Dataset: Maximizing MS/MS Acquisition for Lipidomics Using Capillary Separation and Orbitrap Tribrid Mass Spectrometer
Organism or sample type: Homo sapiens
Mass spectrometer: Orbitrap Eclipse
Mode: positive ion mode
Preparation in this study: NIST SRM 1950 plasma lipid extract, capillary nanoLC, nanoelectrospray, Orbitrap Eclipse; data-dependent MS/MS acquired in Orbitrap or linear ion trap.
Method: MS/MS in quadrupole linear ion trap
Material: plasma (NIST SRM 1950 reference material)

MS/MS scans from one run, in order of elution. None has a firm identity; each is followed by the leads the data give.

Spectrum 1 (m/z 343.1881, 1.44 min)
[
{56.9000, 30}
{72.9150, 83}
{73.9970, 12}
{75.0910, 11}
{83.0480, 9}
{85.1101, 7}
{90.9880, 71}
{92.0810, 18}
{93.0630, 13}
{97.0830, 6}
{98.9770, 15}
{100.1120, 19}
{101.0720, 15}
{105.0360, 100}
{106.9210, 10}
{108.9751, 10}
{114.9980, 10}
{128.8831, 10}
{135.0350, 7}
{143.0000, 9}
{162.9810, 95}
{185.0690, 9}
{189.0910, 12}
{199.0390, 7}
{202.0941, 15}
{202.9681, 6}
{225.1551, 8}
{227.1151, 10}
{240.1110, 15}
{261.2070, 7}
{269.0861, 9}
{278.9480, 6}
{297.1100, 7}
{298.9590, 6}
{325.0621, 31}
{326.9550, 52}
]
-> Not annotated.

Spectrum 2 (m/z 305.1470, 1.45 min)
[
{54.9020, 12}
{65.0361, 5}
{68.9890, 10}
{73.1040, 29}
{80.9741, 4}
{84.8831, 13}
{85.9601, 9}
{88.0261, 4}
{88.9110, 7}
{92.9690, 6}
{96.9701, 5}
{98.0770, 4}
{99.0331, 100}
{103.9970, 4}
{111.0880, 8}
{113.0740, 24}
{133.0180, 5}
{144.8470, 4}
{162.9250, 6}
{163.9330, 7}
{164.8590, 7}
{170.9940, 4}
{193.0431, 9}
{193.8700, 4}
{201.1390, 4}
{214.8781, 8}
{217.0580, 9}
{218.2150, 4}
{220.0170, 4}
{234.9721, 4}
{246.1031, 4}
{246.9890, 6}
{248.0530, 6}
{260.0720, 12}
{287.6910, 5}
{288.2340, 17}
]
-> Ion formula probably C14H22N2NaO4+. Another ion of the same compound would help confirm this. Much of the strong signal is not assigned to this ion.

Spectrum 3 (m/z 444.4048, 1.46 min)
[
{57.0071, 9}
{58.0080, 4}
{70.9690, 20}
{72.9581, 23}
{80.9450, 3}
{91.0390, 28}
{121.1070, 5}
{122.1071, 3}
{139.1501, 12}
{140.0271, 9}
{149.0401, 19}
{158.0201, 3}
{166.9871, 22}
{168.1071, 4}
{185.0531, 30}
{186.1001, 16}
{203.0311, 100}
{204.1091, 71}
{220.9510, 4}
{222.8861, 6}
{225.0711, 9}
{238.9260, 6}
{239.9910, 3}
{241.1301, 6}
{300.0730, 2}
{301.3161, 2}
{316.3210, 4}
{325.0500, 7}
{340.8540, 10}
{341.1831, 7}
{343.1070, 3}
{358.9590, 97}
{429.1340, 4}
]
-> Ion formula probably C26H54NO4+. Much of the strong signal is not assigned to this ion.

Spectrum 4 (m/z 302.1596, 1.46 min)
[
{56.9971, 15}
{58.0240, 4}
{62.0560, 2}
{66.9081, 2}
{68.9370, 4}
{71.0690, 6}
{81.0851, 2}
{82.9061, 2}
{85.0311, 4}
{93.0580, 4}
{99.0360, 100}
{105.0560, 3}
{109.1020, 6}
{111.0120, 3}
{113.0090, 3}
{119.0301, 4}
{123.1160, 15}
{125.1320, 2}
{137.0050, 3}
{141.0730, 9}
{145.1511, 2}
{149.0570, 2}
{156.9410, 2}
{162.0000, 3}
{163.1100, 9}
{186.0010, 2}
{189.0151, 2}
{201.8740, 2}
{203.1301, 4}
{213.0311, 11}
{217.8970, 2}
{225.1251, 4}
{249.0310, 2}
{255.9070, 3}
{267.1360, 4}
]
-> Ion formula C14H24NO6+; adduct and structure open. A better scan would help confirm this. Much of the strong signal is not assigned to this ion.

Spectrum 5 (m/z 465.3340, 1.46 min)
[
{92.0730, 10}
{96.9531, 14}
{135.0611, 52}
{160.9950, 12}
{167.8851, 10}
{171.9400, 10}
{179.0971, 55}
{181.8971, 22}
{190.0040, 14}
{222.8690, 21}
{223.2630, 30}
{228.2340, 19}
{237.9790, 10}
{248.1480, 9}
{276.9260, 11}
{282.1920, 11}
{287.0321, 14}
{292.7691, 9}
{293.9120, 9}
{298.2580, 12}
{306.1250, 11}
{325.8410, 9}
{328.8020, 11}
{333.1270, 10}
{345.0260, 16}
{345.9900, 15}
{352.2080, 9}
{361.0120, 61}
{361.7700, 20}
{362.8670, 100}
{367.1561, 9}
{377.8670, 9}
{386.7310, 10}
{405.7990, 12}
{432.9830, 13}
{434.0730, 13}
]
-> Ion formula probably C26H50KO4+. Another ion of the same compound would help confirm this. Much of the strong signal is not assigned to this ion.

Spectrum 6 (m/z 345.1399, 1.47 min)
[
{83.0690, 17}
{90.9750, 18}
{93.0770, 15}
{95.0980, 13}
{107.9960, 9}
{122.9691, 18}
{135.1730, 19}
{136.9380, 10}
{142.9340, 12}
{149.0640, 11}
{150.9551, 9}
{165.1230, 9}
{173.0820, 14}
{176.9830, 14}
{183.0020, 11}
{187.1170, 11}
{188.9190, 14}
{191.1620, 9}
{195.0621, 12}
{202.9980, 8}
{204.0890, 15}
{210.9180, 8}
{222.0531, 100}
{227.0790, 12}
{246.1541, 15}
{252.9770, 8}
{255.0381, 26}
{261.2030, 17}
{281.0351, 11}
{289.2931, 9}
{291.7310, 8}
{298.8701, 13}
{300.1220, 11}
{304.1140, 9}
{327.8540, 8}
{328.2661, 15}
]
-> Unknown.

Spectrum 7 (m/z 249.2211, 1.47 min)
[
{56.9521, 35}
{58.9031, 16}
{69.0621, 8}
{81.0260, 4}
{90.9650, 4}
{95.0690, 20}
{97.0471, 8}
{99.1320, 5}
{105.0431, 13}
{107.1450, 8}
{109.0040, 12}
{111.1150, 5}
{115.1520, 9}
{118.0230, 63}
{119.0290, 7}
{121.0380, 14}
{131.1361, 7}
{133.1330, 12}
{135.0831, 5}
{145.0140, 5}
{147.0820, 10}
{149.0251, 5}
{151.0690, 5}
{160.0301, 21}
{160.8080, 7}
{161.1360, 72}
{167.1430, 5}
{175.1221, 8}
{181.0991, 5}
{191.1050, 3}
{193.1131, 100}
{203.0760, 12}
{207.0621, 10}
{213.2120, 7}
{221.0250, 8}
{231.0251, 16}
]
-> Unassigned.

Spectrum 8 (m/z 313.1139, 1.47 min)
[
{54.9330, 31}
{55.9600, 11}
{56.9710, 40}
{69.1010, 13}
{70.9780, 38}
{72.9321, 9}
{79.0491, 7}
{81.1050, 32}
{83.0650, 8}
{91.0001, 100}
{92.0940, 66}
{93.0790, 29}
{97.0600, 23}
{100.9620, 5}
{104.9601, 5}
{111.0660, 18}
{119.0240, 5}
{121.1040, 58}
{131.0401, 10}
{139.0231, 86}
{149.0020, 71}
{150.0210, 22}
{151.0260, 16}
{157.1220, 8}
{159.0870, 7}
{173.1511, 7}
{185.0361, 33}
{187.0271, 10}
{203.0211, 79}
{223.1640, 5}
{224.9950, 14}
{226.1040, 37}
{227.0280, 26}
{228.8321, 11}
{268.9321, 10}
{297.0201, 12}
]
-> No annotation.

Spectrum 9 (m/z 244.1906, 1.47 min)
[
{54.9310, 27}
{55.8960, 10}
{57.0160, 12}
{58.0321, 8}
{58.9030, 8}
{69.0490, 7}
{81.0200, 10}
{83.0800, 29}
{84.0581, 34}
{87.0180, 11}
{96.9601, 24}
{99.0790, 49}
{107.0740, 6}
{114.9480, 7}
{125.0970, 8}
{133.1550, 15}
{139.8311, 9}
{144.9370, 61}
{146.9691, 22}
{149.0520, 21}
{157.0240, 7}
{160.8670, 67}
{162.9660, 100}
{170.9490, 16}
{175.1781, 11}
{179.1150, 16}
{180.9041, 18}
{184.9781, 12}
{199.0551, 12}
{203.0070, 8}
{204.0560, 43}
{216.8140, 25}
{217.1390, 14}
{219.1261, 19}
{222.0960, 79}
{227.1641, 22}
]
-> Ion formula probably C13H26NO3+. Much of the strong signal is not assigned to this ion.

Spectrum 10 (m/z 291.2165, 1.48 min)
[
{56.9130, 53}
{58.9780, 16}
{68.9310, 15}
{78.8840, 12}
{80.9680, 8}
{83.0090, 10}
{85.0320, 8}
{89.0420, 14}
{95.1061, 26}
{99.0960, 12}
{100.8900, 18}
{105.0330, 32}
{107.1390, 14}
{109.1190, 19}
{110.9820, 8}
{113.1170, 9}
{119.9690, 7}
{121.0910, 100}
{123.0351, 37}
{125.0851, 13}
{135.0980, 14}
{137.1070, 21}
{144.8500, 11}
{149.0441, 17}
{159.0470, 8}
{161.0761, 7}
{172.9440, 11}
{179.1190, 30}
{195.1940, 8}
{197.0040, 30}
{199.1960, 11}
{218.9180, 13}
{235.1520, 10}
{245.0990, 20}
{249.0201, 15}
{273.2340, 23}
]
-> Precursor loses C4H8 to 235.1520.

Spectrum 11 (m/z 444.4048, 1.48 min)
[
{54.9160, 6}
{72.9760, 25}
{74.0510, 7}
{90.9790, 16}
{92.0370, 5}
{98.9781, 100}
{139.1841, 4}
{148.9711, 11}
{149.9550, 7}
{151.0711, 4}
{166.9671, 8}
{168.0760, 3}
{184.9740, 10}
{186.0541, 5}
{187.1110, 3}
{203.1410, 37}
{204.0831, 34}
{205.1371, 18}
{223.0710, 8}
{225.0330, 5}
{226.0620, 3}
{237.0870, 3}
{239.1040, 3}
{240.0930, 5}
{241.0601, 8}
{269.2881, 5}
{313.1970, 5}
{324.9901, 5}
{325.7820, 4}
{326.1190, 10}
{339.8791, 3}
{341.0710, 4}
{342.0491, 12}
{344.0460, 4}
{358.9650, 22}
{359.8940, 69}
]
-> Ion formula probably C26H54NO4+. A better scan would help confirm this. Much of the strong signal is not assigned to this ion.

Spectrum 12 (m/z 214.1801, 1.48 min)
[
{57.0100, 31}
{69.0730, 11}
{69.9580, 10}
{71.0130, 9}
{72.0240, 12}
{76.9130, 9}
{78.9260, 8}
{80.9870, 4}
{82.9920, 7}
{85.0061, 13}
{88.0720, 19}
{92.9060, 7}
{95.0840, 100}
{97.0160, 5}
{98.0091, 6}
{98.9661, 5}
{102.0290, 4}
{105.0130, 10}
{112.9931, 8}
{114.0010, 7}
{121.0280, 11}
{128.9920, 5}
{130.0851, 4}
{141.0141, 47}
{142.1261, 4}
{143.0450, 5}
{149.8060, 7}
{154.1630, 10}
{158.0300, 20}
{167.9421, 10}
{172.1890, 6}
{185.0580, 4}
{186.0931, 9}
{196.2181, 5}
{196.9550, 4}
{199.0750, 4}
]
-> Ion formula probably C12H24NO2+. Much of the strong signal is not assigned to this ion.

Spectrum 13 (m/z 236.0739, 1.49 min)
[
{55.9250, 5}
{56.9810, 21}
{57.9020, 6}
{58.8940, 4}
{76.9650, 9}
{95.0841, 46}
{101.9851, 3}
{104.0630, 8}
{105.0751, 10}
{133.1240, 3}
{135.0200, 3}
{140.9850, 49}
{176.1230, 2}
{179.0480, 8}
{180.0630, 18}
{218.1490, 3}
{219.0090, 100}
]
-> Ion formula probably C12H14NO2S+. A better scan would help confirm this. Much of the strong signal is not assigned to this ion.

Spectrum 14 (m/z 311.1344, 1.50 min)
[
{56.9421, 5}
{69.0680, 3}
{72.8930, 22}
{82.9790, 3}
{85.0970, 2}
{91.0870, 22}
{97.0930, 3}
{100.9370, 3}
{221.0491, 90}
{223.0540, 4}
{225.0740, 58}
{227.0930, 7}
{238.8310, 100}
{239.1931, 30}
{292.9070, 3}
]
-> Reads as siloxane background ion. A better scan would help confirm this. (p = 0.93)

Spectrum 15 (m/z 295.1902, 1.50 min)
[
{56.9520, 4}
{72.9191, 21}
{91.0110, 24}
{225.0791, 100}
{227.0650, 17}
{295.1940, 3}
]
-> Reads as siloxane background ion. A better scan would help confirm this. (p = 0.93)

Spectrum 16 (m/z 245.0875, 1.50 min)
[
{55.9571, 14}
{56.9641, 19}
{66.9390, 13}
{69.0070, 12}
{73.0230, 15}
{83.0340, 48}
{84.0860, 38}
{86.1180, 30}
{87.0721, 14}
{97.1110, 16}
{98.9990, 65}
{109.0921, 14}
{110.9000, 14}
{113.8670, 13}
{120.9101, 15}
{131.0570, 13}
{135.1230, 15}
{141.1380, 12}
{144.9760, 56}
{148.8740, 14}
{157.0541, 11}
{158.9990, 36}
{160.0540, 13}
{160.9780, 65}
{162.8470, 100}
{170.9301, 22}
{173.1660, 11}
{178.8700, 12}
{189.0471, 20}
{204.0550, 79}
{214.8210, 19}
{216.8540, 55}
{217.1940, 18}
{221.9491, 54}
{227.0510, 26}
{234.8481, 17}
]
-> Precursor loses C6H10O5 to 83.0340.
